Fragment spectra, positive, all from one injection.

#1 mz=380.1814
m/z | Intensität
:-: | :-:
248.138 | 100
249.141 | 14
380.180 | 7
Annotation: Tentatively CCCCCC(=O)Cc1cnc2ccn(C3OC(CO)C(O)C3O)c(=O)n12 (C18H25N3O6, [M+H]+). RT = 2.8 min.
Chance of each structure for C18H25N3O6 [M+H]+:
CCCCCC(=O)Cc1cnc2ccn(C3OC(CO)C(O)C3O)c(=O)n12, p=60%
something else, p=40%
Fragment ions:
248.138 = C13H18N3O2+ (C5H8O4 lost)
380.180 = C18H26N3O6+ (precursor)

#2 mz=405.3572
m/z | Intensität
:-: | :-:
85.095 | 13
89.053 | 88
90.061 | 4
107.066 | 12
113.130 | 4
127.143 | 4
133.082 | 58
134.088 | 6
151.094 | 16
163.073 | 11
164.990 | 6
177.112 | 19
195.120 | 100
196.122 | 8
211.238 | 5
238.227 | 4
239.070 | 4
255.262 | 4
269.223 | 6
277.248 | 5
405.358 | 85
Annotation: C23H49O5+; most likely C23H48O5 as [M+H]+. No structure assigned. RT = 5.5 min

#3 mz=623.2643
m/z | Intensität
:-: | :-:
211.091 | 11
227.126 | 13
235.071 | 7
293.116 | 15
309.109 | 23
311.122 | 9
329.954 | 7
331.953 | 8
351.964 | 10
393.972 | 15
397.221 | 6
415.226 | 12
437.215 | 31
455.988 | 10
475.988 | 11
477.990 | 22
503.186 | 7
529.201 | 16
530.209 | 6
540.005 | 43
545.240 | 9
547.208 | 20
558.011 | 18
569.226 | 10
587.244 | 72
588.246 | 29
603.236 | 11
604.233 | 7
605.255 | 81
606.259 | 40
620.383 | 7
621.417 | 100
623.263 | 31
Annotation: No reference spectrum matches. No confident formula. Neutral losses: H2O to 605.255, 2 H2O to 587.244. RT = 4.0 min

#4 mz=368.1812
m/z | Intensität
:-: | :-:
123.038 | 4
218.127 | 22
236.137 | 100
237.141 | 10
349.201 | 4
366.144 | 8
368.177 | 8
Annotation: C17H26N3O6+; most likely C17H25N3O6 as [M+H]+. No structure assigned. Likely class: Pyrimidine nucleosides. RT = 2.7 min.
Chance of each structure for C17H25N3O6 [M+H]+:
CCCCCC(O)c1cnc2ccn(C3OC(CO)C(O)C3O)c(=O)n12 (in silico), p=15%
something else, p=85%
Fragment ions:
218.127 = C12H16N3O+ (C5H10O5 lost)
236.137 = C12H18N3O2+ (C5H8O4 lost)
368.177 = C17H26N3O6+ (precursor)

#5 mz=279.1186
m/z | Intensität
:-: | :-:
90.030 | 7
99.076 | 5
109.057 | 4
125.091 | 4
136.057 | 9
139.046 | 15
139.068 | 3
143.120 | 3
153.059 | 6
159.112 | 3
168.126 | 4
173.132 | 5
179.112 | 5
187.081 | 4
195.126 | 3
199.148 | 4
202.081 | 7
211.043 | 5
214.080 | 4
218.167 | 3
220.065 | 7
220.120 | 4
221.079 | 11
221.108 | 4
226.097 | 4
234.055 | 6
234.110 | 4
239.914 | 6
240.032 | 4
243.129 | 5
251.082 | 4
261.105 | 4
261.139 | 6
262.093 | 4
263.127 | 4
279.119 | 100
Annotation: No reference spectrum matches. No confident formula. Neutral losses: NH3 to 262.093. Fragments with one fitting formula: 173.132 C13H17+. RT = 2.4 min

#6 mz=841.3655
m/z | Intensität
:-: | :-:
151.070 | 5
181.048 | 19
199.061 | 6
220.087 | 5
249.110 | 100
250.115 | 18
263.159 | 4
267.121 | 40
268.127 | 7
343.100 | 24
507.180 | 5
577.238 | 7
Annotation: Composition C44H57O16+; not identified further. This scan alone may not settle the call. RT = 2.7 min.
Chance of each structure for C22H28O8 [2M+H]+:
Lyoniresinol, COc1cc(C2c3c(cc(OC)c(O)c3OC)CC(CO)C2CO)cc(OC)c1O, p=30%
COc1cc(C2c3c(cc(OC)c(OC)c3O)CC(CO)C2CO)cc(OC)c1O, p=9%
something else, p=61%
Fragment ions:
181.048 = C9H9O4+
199.061 = C9H11O5+
249.110 = C14H17O4+
267.121 = C14H19O5+
343.100 = C15H19O9+
507.180 = C25H31O11+
577.238 = C33H37O9+

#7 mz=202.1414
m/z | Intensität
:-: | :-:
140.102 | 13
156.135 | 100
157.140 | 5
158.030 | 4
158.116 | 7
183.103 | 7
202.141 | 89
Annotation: Ion formula probably C10H20NO3+. This scan alone may not settle the call. RT = 2.2 min

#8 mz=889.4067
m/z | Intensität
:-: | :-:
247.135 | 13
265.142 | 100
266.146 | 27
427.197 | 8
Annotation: Ion formula probably C42H65O20+. RT = 2.2 min.
Fragment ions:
265.142 = C15H21O4+
427.197 = C21H31O9+

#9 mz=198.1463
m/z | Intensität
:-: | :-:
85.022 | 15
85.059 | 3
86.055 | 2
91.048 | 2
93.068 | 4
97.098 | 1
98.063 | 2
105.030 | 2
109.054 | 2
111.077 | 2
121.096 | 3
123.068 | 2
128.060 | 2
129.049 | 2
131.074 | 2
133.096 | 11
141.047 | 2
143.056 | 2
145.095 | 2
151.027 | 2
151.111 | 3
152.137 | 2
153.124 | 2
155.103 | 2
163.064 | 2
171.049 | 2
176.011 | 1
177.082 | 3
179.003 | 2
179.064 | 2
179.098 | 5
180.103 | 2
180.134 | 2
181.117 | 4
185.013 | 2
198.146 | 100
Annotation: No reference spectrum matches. No confident formula. Neutral losses: H2O to 180.134, CH3NO to 153.124. RT = 3.2 min

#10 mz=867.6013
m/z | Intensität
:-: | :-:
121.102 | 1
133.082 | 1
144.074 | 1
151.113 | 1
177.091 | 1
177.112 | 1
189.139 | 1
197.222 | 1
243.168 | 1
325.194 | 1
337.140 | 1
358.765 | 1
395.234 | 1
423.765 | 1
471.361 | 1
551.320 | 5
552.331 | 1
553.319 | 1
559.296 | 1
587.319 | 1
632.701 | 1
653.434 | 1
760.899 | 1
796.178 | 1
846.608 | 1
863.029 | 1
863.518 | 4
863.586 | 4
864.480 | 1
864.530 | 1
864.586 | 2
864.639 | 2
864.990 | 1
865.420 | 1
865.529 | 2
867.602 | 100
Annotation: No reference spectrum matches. No confident formula. Fragments with one fitting formula: 151.113 C10H15O+, 121.102 C9H13+. RT = 5.4 min

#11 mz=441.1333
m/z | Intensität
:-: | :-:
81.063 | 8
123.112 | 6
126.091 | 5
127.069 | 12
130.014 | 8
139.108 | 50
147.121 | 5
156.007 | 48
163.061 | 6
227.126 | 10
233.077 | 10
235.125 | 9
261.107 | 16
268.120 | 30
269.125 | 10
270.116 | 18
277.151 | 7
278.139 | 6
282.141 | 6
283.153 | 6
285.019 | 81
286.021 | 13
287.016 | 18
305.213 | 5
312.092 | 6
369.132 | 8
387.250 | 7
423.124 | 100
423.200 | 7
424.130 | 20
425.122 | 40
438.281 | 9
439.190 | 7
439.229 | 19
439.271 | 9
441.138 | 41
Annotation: Ion formula probably C19H26ClN4O4S+. RT = 3.4 min.
Fragment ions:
126.091 = C7H12NO+
130.014 = C4H4NO4+
147.121 = C8H19S+
268.120 = C13H19ClN3O+ (C6H7NO3S lost)
270.116 = C13H20NO3S+ (C6H6ClN3O lost)
282.141 = C13H20N3O4+ (C6H6ClNS lost)
285.019 = C10H10ClN4O2S+ (C9H16O2 lost)
312.092 = C14H19ClN3OS+ (C5H7NO3 lost)
423.124 = C19H24ClN4O3S+ (H2O lost)
441.138 = C19H26ClN4O4S+ (precursor)

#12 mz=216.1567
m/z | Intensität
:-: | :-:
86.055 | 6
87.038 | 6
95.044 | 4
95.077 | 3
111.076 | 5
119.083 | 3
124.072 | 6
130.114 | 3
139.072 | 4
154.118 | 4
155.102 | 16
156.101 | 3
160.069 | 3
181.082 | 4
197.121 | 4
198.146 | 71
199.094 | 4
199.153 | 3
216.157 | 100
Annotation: C11H22NO3+; most likely C11H21NO3 as [M+H]+. No structure assigned. This scan alone may not settle the call. RT = 2.3 min.
Fragment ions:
156.101 = C8H14NO2+ (C3H8O lost)
198.146 = C11H20NO2+ (H2O lost)
216.157 = C11H22NO3+ (precursor)

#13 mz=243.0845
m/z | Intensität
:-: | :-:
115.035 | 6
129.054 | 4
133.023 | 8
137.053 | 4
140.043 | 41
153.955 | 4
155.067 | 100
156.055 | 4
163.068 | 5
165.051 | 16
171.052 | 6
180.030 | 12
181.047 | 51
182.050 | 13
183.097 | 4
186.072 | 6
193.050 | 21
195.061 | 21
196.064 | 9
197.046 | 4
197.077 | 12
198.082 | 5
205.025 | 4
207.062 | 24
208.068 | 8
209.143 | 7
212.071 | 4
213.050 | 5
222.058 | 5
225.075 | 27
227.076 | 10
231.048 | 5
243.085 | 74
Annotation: Ion formula probably C11H15O6+. Much of the strong signal is not assigned to this ion. RT = 1.9 min

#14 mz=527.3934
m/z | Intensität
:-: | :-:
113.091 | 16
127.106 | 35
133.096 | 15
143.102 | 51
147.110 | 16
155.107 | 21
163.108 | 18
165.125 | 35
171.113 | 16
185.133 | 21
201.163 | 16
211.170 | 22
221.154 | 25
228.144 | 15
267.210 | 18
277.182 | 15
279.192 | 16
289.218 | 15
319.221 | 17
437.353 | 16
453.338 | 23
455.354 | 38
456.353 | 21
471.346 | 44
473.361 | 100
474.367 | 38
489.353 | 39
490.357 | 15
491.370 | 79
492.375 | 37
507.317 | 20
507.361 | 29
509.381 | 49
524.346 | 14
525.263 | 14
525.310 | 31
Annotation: Ion formula probably C30H55O7+. RT = 4.1 min

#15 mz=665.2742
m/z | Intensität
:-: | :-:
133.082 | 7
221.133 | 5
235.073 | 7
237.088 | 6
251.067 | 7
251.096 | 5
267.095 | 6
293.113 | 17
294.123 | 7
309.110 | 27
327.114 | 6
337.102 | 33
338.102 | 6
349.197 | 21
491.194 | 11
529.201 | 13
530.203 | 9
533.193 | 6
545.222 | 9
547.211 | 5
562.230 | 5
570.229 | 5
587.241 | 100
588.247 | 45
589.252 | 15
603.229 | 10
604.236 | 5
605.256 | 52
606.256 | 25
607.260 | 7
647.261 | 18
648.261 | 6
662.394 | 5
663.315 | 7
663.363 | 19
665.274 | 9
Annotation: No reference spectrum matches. Formula candidates: C28H45N2O16+ 0.30. Neutral losses: H2O to 647.261, C2H4O2 to 605.256. RT = 4.2 min

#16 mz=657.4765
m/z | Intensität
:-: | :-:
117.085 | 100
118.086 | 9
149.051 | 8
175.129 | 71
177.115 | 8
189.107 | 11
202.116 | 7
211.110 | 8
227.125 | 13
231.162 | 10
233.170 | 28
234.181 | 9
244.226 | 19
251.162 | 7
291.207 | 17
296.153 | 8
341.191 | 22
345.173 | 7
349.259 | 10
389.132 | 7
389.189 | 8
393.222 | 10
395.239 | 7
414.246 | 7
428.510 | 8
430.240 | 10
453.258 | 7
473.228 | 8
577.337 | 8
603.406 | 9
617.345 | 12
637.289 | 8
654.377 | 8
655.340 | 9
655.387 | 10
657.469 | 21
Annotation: Ion formula probably C33H69O12+. Much of the strong signal is not assigned to this ion. RT = 4.1 min

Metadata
Organism or sample type: Homo sapiens
Acquired on: maXis
Material: skin
Clinical group: healthy
Project: DrugMetabolism
